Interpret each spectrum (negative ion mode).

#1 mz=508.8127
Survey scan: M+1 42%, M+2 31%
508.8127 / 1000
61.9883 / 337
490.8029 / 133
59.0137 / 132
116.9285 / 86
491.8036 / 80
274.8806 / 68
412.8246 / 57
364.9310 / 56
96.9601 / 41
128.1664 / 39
Reads as inorganic or metal-containing ion. RT 0.5 min. CE 30.

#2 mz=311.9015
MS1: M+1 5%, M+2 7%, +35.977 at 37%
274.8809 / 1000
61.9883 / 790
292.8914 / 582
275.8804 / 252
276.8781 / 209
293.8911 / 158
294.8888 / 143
Reads as inorganic or metal-containing ion. RT 0.5 min. CE 30.

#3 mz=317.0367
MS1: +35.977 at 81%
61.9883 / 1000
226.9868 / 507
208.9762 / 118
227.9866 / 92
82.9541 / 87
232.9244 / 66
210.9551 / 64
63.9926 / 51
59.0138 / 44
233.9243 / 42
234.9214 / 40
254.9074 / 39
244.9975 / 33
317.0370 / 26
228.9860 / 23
Reads as inorganic or metal-containing ion. RT 0.5 min. CE 30.

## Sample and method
Species: Homo sapiens
MS platform: Thermo Q Exactive Orbitrap
Sample metadata: material: blood serum; clinical group: healthy control; chromatography: Reversed phase; ACQUITY UPLC BEH C18 (50 x 2.1 mm, 1.7 µm); treatment: C; sample source: Blood serum
Study: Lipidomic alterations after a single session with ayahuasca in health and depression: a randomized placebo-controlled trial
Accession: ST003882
